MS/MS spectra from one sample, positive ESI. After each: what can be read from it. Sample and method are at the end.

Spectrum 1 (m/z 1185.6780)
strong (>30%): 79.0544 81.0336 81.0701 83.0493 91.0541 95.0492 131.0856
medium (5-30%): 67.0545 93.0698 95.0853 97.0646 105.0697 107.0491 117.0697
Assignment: Fragments with one fitting formula: 131.0856 C10H11+, 117.0697 C9H9+, 107.0491 C7H7O+, 105.0697 C8H9+, 95.0853 C7H11+, 95.0492 C6H7O+, 93.0698 C7H9+, 91.0541 C7H7+, 83.0493 C5H7O+, 81.0701 C6H9+, 81.0336 C5H5O+, 79.0544 C6H7+, 67.0545 C5H7+. Retention 3.8 min.

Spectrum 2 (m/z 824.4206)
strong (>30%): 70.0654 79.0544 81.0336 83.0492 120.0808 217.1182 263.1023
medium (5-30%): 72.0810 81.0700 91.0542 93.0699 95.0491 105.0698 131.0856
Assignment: Fragments with one fitting formula: 131.0856 C10H11+, 120.0808 C8H10N+, 105.0698 C8H9+, 95.0491 C6H7O+, 93.0699 C7H9+, 91.0542 C7H7+, 83.0492 C5H7O+, 81.0700 C6H9+, 81.0336 C5H5O+, 79.0544 C6H7+, 72.0810 C4H10N+, 70.0654 C4H8N+. Retention 3.7 min.

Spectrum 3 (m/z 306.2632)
strong (>30%): 86.0965 [C5H12N+] 200.2008 [C12H26NO+] 306.2631 [C16H36NO4+ precursor]
medium (5-30%): 70.0654 [C4H8N+] 72.0810 [C4H10N+] 81.0700 [C6H9+] 84.0809 [C5H10N+] 88.0757 [C4H10NO+] 95.0856 [C7H11+] 110.0713 120.0808 [C8H10N+] 124.0758 [C7H10NO+] 194.1175 244.2270 [C14H30NO2+ (loss of C2H6O2)]
Assignment: Tentative composition C16H36NO4+. This scan alone may not settle the call. Confidence 0.66. Retention 3.7 min.
Chance of each structure for C16H32O4 [M+NH4]+: 7,16-dihydroxyhexadecanoic acid, O=C(O)CCCCCC(O)CCCCCCCCCO (5%); 10,16-dihydroxyhexadecanoic acid, O=C(O)CCCCCCCCC(O)CCCCCCO (4%); 8,16-dihydroxyhexadecanoic acid, O=C(O)CCCCCCC(O)CCCCCCCCO (4%); something else (87%)

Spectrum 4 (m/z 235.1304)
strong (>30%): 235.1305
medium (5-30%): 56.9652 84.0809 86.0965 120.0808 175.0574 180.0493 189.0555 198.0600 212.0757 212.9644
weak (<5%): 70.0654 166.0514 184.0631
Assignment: Fragments with one fitting formula: 86.0965 C5H12N+, 84.0809 C5H10N+, 70.0654 C4H8N+. Retention 3.8 min.

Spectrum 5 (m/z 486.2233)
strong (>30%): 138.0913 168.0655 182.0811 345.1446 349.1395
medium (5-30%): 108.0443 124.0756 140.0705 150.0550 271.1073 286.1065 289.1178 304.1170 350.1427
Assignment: Fragments with one fitting formula: 168.0655 C8H10NO3+, 138.0913 C8H12NO+, 124.0756 C7H10NO+. Formula candidates: C25H32N3O7+, score 0.21. Retention 3.6 min.

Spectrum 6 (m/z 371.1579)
strong (>30%): 70.0654 [C4H8N+] 86.0965 [C5H12N+] 89.0597 [C4H9O2+] 98.0964 [C6H12N+] 211.1804 [C12H23N2O+] 281.1255 325.1155 371.1575 [C15H23N4O7+ precursor]
medium (5-30%): 72.0810 [C4H10N+] 84.0808 [C5H10N+] 112.1120 [C7H14N+] 133.0858 [C6H13O3+] 212.1281 [C11H18NO3+] 272.1852
Assignment: Tentative composition C15H23N4O7+. This spectrum alone may not be enough to confirm it. Confidence 0.55. Retention 3.8 min.

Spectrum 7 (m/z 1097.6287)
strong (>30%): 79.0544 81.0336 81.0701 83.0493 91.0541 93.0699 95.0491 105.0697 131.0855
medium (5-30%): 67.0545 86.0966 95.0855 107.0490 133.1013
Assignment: Fragments with one fitting formula: 133.1013 C10H13+, 131.0855 C10H11+, 105.0697 C8H9+, 95.0855 C7H11+, 93.0699 C7H9+, 91.0541 C7H7+, 86.0966 C5H12N+, 83.0493 C5H7O+, 81.0701 C6H9+, 81.0336 C5H5O+, 79.0544 C6H7+, 67.0545 C5H7+. Retention 3.7 min.

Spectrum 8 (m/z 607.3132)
strong (>30%): 343.1653 [C19H23N2O4+]
medium (5-30%): 70.0654 [C4H8N+] 86.0965 [C5H12N+] 87.0441 [C4H7O2+] 89.0597 120.0807 [C8H10N+] 133.0859 136.0757 [C8H10NO+] 301.1537 [C17H21N2O3+] 344.1691 464.2182 [C26H30N3O5+] 465.2254 607.3107 [C33H43N4O7+ precursor]
weak (<5%): 72.0810 [C4H10N+]
Assignment: Tentative composition C33H43N4O7+. Confidence 0.59. Retention 3.6 min.

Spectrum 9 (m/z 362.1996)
strong (>30%): 71.0494 [C4H7O+] 99.0440 [C5H7O2+] 117.0546 [C5H9O3+]
medium (5-30%): 93.0698 [C7H9+] 95.0855 [C7H11+] 109.1011 [C8H13+] 121.1011 [C9H13+] 122.0269 [C3H8NO2S+] 163.1481 [C12H19+] 187.1480 [C14H19+] 205.1587 [C14H21O+] 223.1693 [C14H23O2+] 257.1284 299.1383
Assignment: Ion C17H32NO5S+, likely [M+H]+ of C17H31NO5S; structure open. Confidence 0.77. Retention 3.7 min.

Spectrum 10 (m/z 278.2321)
strong (>30%): 186.1852 [C11H24NO+ (loss of C3H8O3)] 278.2325 [C14H32NO4+ precursor]
medium (5-30%): 70.0654 [C4H8N+] 72.0810 [C4H10N+] 84.0808 [C5H10N+] 86.0965 [C5H12N+] 88.0757 [C4H10NO+] 120.0808 [C8H10N+] 204.0436 215.1071 230.2116 [C13H28NO2+ (loss of CH4O2)] 233.1169 243.1015 261.1119
Assignment: Tentative composition C14H32NO4+. This scan alone may not settle the call. Confidence 0.78. Retention 3.7 min.

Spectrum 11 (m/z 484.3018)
strong (>30%): 110.0713 [C5H8N3+] 484.3022 [C24H42N3O7+ precursor]
medium (5-30%): 70.0654 [C4H8N+] 72.0811 [C4H10N+] 84.0809 [C5H10N+] 86.0965 [C5H12N+] 89.0597 120.0807 [C8H10N+] 156.0769 [C6H10N3O2+] 359.1598 403.2061 404.2092 438.2965 [C23H40N3O5+ (loss of CH2O2)] 466.2915 [C24H40N3O6+ (loss of H2O)]
Assignment: Tentative composition C24H42N3O7+. Confidence 0.53. Retention 3.7 min.

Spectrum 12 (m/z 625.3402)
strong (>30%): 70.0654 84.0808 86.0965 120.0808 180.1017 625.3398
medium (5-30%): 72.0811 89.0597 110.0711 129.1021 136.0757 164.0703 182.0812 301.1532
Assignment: Fragments with one fitting formula: 136.0757 C8H10NO+, 120.0808 C8H10N+, 110.0711 C5H8N3+, 89.0597 C4H9O2+, 86.0965 C5H12N+, 84.0808 C5H10N+, 72.0811 C4H10N+, 70.0654 C4H8N+. Retention 3.7 min.

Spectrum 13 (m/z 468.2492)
strong (>30%): 344.1728 [C19H24N2O4+•] 345.1761
medium (5-30%): 285.1590 [C17H21N2O2+] 343.1652 [C19H23N2O4+] 468.2489 [C26H34N3O5+ precursor]
weak (<5%): 271.1435 [C16H19N2O2+] 286.1622
Assignment: Tentative composition C26H34N3O5+. This scan alone may not settle the call. Confidence 0.75. Retention 3.8 min.

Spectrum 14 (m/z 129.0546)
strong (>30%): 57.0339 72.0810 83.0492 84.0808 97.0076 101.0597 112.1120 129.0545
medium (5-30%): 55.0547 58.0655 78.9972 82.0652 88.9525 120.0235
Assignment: Mass differences fit CO to 101.0597, CH2O2 to 83.0492, C2H2O3 to 55.0547. Fragments with one fitting formula: 101.0597 C5H9O2+, 83.0492 C5H7O+, 57.0339 C3H5O+, 55.0547 C4H7+. Retention 3.7 min.

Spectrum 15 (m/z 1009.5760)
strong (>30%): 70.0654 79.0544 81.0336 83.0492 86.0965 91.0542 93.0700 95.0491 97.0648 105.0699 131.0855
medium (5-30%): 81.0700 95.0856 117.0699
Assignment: Fragments with one fitting formula: 131.0855 C10H11+, 117.0699 C9H9+, 105.0699 C8H9+, 97.0648 C6H9O+, 95.0856 C7H11+, 95.0491 C6H7O+, 93.0700 C7H9+, 91.0542 C7H7+, 86.0965 C5H12N+, 83.0492 C5H7O+, 81.0700 C6H9+, 81.0336 C5H5O+, 79.0544 C6H7+, 70.0654 C4H8N+. Retention 3.6 min.

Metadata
Organism: Homo sapiens
Mass spectrometer: Q Exactive
Study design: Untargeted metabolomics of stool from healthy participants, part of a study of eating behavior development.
Sample: clinical group: healthy; method: C18 RP-UHPLC, Q Exactive, positive mode; material: stool; extract: ethanol-water (9:1)
Project: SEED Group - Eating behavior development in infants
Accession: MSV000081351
